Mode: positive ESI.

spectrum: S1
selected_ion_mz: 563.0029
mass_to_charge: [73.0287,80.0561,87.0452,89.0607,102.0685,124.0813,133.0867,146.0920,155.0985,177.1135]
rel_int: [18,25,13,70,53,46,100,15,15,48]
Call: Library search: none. No confident formula. Fragments with one fitting formula: 89.0607 C4H9O2+, 73.0287 C3H5O2+. RT = 257 s

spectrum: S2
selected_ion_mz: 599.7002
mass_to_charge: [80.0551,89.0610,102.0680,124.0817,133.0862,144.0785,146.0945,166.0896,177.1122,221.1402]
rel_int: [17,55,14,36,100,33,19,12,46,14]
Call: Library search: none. No confident formula. RT = 260 s

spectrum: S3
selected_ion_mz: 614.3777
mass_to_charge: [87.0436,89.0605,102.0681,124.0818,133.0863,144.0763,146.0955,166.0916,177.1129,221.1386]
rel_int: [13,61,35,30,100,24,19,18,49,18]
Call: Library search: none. No confident formula. Fragments with one fitting formula: 89.0605 C4H9O2+. RT = 262 s

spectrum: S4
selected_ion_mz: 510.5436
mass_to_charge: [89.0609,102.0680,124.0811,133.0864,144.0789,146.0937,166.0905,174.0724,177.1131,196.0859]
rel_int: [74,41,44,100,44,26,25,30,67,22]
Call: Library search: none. No confident formula. RT = 265 s

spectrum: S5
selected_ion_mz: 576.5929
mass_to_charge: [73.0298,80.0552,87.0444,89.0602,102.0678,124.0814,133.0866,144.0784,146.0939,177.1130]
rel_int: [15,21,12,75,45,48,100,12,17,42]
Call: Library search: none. No confident formula. Fragments with one fitting formula: 89.0602 C4H9O2+, 87.0444 C4H7O2+. RT = 272 s

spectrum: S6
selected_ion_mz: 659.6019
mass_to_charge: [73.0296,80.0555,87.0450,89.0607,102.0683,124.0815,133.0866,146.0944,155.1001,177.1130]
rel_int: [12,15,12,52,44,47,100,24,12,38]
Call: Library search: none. No confident formula. Fragments with one fitting formula: 89.0607 C4H9O2+, 87.0450 C4H7O2+. RT = 286 s

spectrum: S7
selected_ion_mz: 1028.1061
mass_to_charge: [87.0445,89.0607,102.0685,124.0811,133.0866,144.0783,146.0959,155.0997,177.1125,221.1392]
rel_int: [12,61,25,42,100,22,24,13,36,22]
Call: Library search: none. No confident formula. Fragments with one fitting formula: 89.0607 C4H9O2+, 87.0445 C4H7O2+. RT = 295 s

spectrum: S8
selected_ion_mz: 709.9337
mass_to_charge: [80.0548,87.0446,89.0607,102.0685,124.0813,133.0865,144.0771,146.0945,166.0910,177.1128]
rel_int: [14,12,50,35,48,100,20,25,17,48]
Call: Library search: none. No confident formula. Fragments with one fitting formula: 89.0607 C4H9O2+, 87.0446 C4H7O2+. RT = 296 s

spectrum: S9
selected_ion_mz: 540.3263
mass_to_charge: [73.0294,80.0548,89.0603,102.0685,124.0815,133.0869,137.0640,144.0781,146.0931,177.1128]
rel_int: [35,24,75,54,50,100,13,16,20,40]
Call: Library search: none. No confident formula. Fragments with one fitting formula: 146.0931 C5H12N3O2+, 89.0603 C4H9O2+, 73.0294 C3H5O2+. RT = 297 s

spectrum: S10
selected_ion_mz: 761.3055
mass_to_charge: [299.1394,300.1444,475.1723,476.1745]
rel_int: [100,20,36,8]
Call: Tentatively Bilirubin glucuronide, C=CC1=C(C)C(=Cc2[nH]c(Cc3[nH]c(C=C4NC(=O)C(C)=C4C=C)c(C)c3CCC(=O)O)c(CCC(=O)OC3OC(C(=O)O)C(O)C(O)C3O)c2C)NC1=O or a related isomer (C39H44N4O12, [M+H]+). RT = 314 s.
Possible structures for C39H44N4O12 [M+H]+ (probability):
0.23 Bilirubin glucuronide, C=CC1=C(C)C(=Cc2[nH]c(Cc3[nH]c(C=C4NC(=O)C(C)=C4C=C)c(C)c3CCC(=O)O)c(CCC(=O)OC3OC(C(=O)O)C(O)C(O)C3O)c2C)NC1=O
0.21 mono(glucosyluronic acid)bilirubin, C=CC1=C(C)C(=Cc2[nH]c(Cc3[nH]c(C=C4NC(=O)C(C)=C4C=C)c(C)c3CCC(=O)OC3OC(C(=O)O)C(O)C(O)C3O)c(CCC(=O)O)c2C)NC1=O
0.03 C=CC1=C(C)C(=Cc2[nH]c(Cc3[nH]c(C=C4NC(=O)C(C)=C4C=C)c(C)c3CCC(=O)O)c(CCC(=O)OC3C(O)C(O)OC(C(=O)O)C3O)c2C)NC1=O
0.03 C=CC1=C(C)C(=Cc2[nH]c(Cc3[nH]c(C=C4NC(=O)C(C)=C4C=C)c(C)c3CCC(=O)O)c(CCC(=O)OC3C(O)OC(C(=O)O)C(O)C3O)c2C)NC1=O
0.50 other
Peak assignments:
475.1723 C23H27N2O9+
299.1394 C17H19N2O3+

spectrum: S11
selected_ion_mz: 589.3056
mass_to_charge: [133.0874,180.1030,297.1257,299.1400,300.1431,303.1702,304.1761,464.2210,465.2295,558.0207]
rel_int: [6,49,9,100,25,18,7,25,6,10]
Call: Tentatively C=CC1=C(C)C(Cc2[nH]c(Cc3[nH]c(C=C4NC(=O)C(C)=C4CC)c(C)c3CCC(=O)O)c(CCC(=O)O)c2C)NC1=O or a related isomer (C33H40N4O6, [M+H]+). RT = 376 s.
Peak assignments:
465.2295 C28H33O6+ loss of C5H8N4
464.2210 C26H30N3O5+ loss of C7H11NO
299.1400 C17H19N2O3+
297.1257 C17H17N2O3+
180.1030 C10H14NO2+

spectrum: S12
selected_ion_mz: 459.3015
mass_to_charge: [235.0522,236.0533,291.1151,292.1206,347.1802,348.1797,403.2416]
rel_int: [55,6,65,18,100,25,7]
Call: Likely formula C28H43O3P ([M+H]+, ion C28H44O3P+). RT = 529 s

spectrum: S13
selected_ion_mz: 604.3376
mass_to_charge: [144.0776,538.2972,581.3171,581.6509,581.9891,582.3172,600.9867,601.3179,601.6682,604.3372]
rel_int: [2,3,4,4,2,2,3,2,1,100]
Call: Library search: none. No confident formula. RT = 727 s

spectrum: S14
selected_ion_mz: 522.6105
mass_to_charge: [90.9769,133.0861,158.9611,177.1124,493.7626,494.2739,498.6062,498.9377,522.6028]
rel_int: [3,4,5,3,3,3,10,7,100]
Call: Reads as inorganic or metal-containing ion. RT = 727 s

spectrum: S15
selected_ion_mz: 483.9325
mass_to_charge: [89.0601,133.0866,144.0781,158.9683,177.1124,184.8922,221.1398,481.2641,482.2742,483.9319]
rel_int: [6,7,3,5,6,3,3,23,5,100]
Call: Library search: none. No confident formula. Fragments with one fitting formula: 89.0601 C4H9O2+. RT = 728 s

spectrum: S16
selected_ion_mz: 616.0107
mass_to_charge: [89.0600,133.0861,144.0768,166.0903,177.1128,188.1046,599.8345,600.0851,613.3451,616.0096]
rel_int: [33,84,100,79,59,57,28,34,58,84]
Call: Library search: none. No confident formula. Fragments with one fitting formula: 89.0600 C4H9O2+. RT = 730 s

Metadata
Organism or sample type: Homo sapiens
Acquired on: impact
Study design: Metabolomics of intestinal biopsies from people with inflammatory bowel disease (IBD), sampled at several time points. Runs include blanks, solvent tests, standard mixes and a pooled QC alongside the biopsy samples.
Clinical group: inflammatory bowel disease
Material: intestinal biopsy
MassIVE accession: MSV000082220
